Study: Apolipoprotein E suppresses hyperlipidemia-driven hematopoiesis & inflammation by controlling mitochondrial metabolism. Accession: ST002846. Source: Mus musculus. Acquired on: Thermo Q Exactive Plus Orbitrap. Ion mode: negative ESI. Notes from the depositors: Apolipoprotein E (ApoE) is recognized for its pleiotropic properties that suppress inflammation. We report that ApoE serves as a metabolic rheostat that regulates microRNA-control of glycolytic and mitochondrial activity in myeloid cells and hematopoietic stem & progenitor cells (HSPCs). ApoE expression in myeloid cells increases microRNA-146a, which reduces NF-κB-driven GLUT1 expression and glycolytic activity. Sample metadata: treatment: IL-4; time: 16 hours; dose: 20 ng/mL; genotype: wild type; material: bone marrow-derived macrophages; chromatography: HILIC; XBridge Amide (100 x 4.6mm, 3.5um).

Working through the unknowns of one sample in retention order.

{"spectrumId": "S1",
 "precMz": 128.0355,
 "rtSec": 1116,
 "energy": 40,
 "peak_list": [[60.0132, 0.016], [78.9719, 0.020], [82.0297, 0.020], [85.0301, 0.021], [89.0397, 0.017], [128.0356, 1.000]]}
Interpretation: Composition C5H6NO3-; not identified further.

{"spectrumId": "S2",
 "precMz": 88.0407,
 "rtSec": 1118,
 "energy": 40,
 "peak_list": [[57.4577, 0.010], [59.0138, 0.014, "C2H3O2- (loss of CH3N)"], [64.7544, 0.010], [71.0140, 0.014, "C3H3O2- (loss of NH3)"], [88.0408, 1.000, "precursor"]]}
Interpretation: [M-H]- of C3H7NO2; a weak lead is Alanine, CC(N)C(=O)O or something close to it.
Possible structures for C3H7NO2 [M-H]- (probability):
Alanine, CC(N)C(=O)O 21%
beta-Alanine, NCCC(=O)O 6%
something else 73%

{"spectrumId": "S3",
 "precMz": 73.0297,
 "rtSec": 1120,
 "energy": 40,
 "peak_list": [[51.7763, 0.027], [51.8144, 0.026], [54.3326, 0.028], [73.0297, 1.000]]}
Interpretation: Composition C3H5O2-; not identified further. May be an in-source fragment.

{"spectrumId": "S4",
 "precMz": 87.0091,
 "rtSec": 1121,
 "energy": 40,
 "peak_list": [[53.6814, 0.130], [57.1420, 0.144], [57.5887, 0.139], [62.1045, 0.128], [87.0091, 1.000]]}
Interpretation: Tentative composition C3H3O3-. This scan alone may not settle the call.

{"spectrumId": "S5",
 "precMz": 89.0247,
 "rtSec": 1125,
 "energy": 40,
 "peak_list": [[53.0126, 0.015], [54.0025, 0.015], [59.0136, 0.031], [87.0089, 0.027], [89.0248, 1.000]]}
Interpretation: Tentative composition C3H5O3-.

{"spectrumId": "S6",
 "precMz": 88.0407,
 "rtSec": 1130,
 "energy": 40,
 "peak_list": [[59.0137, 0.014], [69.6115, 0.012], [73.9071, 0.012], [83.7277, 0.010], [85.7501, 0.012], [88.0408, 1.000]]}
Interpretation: Tentative composition C3H6NO2-. May be an in-source fragment.

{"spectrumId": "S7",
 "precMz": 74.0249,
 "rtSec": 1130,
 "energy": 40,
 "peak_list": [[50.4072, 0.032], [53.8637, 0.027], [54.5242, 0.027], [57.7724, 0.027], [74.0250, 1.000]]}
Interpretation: Composition C2H4NO2-; not identified further. This scan alone may not settle the call.

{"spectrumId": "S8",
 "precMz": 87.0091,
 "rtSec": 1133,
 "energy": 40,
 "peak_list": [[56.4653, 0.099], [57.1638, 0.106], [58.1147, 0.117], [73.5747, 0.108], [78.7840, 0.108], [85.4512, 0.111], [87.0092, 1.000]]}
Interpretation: Composition C3H3O3-; not identified further. This scan alone may not settle the call.

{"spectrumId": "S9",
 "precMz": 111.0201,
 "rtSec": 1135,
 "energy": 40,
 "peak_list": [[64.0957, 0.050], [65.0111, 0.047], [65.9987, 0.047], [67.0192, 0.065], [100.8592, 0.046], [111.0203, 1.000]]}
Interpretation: Composition C4H3N2O2-; not identified further.

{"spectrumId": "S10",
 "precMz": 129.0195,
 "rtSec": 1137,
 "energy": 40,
 "peak_list": [[57.0346, 0.168, "C3H5O- (loss of C2O3)"], [58.0297, 0.123], [59.0138, 0.203, "C2H3O2- (loss of C3H2O2)"], [83.0509, 0.145], [85.0299, 1.000, "C4H5O2- (loss of CO2)"], [85.0663, 0.348], [88.0407, 0.310], [111.0449, 0.147]]}
Interpretation: C5H5O4-; most likely C5H6O4 as [M-H]-. No structure assigned. The spectrum may be mixed.
Possible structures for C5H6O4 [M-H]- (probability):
O=C1CCC(C(=O)O)O1 6%
Itaconic acid, C=C(CC(=O)O)C(=O)O 5%
something else 89%

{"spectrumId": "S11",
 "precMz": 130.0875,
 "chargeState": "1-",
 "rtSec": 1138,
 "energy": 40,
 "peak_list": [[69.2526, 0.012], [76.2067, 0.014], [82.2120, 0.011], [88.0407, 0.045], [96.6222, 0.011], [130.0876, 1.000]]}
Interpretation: Composition C6H12NO2-; not identified further. This scan alone may not settle the call.

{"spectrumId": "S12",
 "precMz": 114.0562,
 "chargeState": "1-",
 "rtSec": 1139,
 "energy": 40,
 "peak_list": [[66.9500, 0.015], [70.0306, 0.023, "C3H4NO- (loss of C2H4O)"], [71.0140, 0.057, "C3H3O2- (loss of C2H5N)"], [71.0503, 0.052, "C4H7O- (loss of HNCO)"], [95.9127, 0.019], [104.1019, 0.018], [109.8751, 0.018], [114.0562, 1.000, "precursor"]]}
Interpretation: C5H8NO2-; most likely C5H9NO2 as [M-H]-. No structure assigned.
